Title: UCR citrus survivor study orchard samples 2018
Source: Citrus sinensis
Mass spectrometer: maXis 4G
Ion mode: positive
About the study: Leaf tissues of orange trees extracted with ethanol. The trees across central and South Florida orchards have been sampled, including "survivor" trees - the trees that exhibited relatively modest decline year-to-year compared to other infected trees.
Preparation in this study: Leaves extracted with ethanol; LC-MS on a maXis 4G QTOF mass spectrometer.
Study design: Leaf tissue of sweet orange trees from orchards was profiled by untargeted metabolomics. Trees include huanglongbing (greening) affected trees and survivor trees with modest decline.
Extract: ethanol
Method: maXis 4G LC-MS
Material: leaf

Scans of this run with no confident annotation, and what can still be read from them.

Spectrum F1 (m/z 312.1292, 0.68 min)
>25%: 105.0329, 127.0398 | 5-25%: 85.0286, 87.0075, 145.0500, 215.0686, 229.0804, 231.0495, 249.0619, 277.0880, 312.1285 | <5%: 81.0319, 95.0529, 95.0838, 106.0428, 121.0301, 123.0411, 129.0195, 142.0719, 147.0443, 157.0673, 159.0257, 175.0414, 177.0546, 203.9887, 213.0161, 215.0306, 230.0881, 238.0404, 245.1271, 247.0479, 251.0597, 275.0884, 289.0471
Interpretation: By mass alone: 87.0075 C3H3O3+, 85.0286 C4H5O2+.

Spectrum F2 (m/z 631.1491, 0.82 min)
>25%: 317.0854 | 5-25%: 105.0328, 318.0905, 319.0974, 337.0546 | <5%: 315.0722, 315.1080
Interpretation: Fragments: 337.0546 C15H13O9+, 315.1080 C14H19O8+, 105.0328 C7H5O+. Best ion formula, uncertain: C24H32NaO18+.

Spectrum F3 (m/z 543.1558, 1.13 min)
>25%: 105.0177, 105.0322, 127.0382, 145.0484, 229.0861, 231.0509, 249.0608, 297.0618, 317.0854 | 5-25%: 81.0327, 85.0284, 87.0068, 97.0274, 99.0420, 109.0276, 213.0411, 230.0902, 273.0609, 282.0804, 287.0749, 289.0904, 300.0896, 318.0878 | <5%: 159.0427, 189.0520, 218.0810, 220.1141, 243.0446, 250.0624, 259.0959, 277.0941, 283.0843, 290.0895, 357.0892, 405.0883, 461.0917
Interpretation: Fragment formulas: 229.0861 C14H13O3+, 127.0382 C6H7O3+. Best ion formula, uncertain: C20H31O17+.

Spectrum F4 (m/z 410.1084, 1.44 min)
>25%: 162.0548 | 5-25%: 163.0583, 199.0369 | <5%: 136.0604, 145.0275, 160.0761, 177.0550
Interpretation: Likely formula C18H19NO10 ([M+H]+, ion C18H20NO10+). Estimated probability 0.90.

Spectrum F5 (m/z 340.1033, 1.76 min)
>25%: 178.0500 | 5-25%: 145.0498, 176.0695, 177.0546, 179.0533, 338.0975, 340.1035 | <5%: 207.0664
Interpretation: Best ion formula, uncertain: C15H18NO8+. Estimated probability 0.59.

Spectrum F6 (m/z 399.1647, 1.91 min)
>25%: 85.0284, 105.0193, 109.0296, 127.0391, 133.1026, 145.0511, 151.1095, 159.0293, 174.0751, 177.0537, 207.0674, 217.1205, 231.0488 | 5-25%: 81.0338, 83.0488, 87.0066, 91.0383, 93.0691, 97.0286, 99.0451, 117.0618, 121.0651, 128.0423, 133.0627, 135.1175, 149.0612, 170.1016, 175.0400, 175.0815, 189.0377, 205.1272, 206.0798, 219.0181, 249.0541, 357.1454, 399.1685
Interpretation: Likely formula C19H26O9 ([M+H]+, ion C19H27O9+).

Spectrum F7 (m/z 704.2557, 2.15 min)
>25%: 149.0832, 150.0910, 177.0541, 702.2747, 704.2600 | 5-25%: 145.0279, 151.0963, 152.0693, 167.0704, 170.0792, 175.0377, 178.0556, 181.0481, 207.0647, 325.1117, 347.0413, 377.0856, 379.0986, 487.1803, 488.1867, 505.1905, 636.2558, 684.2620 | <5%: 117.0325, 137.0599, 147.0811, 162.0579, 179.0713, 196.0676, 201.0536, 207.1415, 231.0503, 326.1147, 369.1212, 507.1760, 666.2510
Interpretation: Best ion formula, uncertain: C34H42NO15+. Estimated probability 0.59.

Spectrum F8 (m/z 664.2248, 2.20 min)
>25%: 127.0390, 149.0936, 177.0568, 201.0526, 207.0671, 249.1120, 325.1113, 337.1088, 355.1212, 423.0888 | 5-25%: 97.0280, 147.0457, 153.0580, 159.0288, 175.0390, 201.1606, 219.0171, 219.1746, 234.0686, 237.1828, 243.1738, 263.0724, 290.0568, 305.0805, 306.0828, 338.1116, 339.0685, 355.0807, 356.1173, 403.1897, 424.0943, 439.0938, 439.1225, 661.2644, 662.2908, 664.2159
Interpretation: By mass alone: 159.0288 C6H7O5+, 127.0390 C6H7O3+, 97.0280 C5H5O2+.

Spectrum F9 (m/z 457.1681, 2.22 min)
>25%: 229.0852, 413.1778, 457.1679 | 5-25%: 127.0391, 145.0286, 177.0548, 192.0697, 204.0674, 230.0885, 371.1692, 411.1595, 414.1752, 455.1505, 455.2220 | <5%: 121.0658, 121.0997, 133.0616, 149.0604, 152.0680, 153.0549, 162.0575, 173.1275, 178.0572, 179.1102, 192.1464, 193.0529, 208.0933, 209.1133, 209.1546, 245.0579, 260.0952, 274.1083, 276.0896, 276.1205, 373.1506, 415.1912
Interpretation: Best ion formula, uncertain: C19H30NaO11+. This ion alone may not settle the call. Estimated probability 0.66.

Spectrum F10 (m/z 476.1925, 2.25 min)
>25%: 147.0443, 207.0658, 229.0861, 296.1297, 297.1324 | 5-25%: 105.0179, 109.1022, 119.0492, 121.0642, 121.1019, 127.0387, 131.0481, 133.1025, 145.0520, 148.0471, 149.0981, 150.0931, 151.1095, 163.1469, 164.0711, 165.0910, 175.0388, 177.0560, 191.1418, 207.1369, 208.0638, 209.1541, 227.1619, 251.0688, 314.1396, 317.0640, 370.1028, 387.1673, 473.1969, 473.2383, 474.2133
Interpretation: Best ion formula, uncertain: C24H30NO9+. The call may need more than this one scan. Estimated probability 0.54.

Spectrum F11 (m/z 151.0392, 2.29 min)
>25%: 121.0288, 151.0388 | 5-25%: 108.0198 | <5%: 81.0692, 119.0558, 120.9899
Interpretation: Likely formula C8H6O3 ([M+H]+, ion C8H7O3+). Estimated probability 0.78.

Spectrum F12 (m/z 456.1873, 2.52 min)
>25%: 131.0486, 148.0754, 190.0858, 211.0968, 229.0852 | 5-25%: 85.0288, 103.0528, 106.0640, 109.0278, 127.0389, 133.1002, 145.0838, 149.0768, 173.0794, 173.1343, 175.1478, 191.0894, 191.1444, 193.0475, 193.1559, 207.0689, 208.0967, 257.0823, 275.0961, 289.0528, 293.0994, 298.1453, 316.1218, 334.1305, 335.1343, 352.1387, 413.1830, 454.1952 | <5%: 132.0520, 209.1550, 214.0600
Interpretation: By mass alone: 131.0486 C9H7O+, 127.0389 C6H7O3+, 85.0288 C4H5O2+.

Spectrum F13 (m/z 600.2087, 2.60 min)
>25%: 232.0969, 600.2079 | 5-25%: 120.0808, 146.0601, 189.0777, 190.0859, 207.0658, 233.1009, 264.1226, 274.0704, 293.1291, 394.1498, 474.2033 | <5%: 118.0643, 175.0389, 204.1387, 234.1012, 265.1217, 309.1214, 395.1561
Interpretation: By mass alone: 120.0808 C8H10N+.

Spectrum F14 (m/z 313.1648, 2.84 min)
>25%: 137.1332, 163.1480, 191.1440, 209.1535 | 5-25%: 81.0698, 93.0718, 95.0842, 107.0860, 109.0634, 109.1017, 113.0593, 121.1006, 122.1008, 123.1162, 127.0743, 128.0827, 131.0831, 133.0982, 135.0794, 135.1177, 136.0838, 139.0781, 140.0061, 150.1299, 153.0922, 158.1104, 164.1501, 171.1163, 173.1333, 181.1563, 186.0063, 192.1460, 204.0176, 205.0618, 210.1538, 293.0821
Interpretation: Precursor loses C6H8O6 to 137.1332. By mass alone: 163.1480 C12H19+, 123.1162 C9H15+, 121.1006 C9H13+, 113.0593 C6H9O2+, 107.0860 C8H11+, 81.0698 C6H9+.

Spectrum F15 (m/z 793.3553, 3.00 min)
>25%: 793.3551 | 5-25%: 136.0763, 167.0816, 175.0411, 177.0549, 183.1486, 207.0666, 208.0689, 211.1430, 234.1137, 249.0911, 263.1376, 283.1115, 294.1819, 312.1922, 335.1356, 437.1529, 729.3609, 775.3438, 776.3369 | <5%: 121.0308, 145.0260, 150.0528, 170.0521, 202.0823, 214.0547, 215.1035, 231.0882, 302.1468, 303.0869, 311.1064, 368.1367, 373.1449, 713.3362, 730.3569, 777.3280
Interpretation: Precursor loses H2O to 775.3438. By mass alone: 167.0816 C8H11N2O2+.

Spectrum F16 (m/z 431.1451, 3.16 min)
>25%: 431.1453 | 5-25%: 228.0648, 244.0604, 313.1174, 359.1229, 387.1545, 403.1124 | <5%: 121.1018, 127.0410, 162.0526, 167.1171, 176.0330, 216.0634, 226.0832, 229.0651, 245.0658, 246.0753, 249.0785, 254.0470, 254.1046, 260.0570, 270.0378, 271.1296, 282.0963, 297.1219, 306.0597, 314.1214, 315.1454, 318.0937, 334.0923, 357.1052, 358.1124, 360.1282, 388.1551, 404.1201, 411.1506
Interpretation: Best ion formula, uncertain: C21H23N2O8+. Estimated probability 0.51.
